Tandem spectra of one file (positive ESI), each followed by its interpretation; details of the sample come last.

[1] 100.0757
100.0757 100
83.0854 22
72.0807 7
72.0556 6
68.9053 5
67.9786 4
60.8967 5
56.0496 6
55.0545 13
Tentative composition C5H10NO+. This scan alone may not settle the call. Retention 7.3 min.

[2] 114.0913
114.0913 100 precursor
96.0807 8 C6H10N+ (H2O lost)
86.0712 32
79.0542 11 C6H7+ (H2O + NH3 lost)
72.0809 8 C4H10N+ (C2H2O lost)
69.0699 17 C5H9+ (CH3NO lost)
63.9950 8
Ion formula C6H12NO+; adduct and structure open. Retention 7.3 min.

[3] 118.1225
118.1226 5 precursor
86.0965 11 C5H12N+ (CH4O lost)
72.0807 4 C4H10N+ (C2H6O lost)
59.0731 100
58.0653 96 C3H8N+ (C3H8O lost)
Ion C6H16NO+, likely [M+H]+ of C6H15NO; structure open. Retention 7.3 min.
Possible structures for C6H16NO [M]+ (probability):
- 2-methylcholine, CC(O)C[N+](C)(C)C: 0.12
- 3-hydroxypropyl(trimethyl)azanium, C[N+](C)(C)CCCO: 0.04
- other: 0.84

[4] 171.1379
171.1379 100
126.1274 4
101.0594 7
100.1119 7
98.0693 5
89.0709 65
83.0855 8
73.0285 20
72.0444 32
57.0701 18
Ion C10H19O2+, likely [M+H]+ of C10H18O2; structure open. Retention 7.4 min.

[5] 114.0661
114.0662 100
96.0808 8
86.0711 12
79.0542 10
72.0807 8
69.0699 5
Ion C4H8N3O+, likely [M+H]+ of C4H7N3O; structure open. Retention 7.4 min.

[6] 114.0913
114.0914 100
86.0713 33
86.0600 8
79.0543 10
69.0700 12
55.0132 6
Ion C6H12NO+, likely [M+H]+ of C6H11NO; structure open. Retention 7.5 min.

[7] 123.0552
123.0553 100 precursor
121.1333 5
95.0604 21 C5H7N2+ (CO lost)
81.0448 27 C4H5N2+ (C2H2O lost)
80.0494 17 C5H6N+ (HNCO lost)
Ion C6H7N2O+, likely [M+H]+ of C6H6N2O; structure open. Retention 7.5 min.

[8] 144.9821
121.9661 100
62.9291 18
Likely inorganic or metal-containing ion. Retention 7.6 min.

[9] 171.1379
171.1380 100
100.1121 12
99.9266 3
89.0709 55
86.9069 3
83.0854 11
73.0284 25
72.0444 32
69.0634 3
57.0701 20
Ion C10H19O2+, likely [M+H]+ of C10H18O2; structure open. Retention 7.7 min.

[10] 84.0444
84.0444 100 precursor
69.0886 4
56.0497 21 C3H6N+ (CO lost)
Ion C4H6NO+, likely [M+H]+ of C4H5NO; structure open. Retention 7.7 min.

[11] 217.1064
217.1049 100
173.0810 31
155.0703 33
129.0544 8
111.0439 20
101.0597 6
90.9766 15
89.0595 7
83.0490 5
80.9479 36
Fragments with one fitting formula: 173.0810 C8H13O4+, 155.0703 C8H11O3+, 129.0544 C6H9O3+, 111.0439 C6H7O2+, 101.0597 C5H9O2+, 89.0595 C4H9O2+, 83.0490 C5H7O+. Commonly read as 89.0595 (polyethylene glycol unit), though other structures fit. Formula: undetermined. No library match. Retention 7.7 min.

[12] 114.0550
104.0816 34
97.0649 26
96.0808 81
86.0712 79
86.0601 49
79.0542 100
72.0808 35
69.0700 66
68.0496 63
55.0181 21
Ion C5H8NO2+, likely [M+H]+ of C5H7NO2; structure open. Retention 7.8 min.

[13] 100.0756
100.0756 100 precursor
83.0855 11
83.0491 4 C5H7O+ (NH3 lost)
82.0652 4 C5H8N+ (H2O lost)
78.8803 3
72.0445 4 C3H6NO+ (C2H4 lost)
69.0336 4 C4H5O+ (CH5N lost)
58.0289 3 C2H4NO+ (C3H6 lost)
55.0545 9 C4H7+ (CH3NO lost)
Ion formula C5H10NO+; adduct and structure open. Retention 7.8 min.

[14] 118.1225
118.1227 4 precursor
86.0964 11 C5H12N+ (CH4O lost)
59.0732 100
58.0653 91 C3H8N+ (C3H8O lost)
Ion C6H16NO+, likely [M+H]+ of C6H15NO; structure open. Retention 7.9 min.
Possible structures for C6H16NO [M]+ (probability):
- 2-methylcholine, CC(O)C[N+](C)(C)C: 0.12
- 3-hydroxypropyl(trimethyl)azanium, C[N+](C)(C)CCCO: 0.04
- other: 0.84

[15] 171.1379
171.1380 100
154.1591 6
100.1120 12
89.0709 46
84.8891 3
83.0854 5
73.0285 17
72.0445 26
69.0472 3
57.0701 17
Ion C10H19O2+, likely [M+H]+ of C10H18O2; structure open. Retention 7.9 min.

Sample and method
Source: Komagataella phaffii
MS platform: Q Exactive HF
Preparation in this study: HILIC separation on ACQUITY UPLC BEH Amide column (2.1 x 150 mm, 1.7 um), 10 mM ammonium formate with 0.125% formic acid, water/acetonitrile gradient; Q Exactive HF data-dependent MS/MS, positive mode.
Method: HILIC BEH Amide, positive mode, Q Exactive HF, ddMS2
Data set: Komagataella phaffii metabolites BEH Amide 10mM HCOONH4 17min
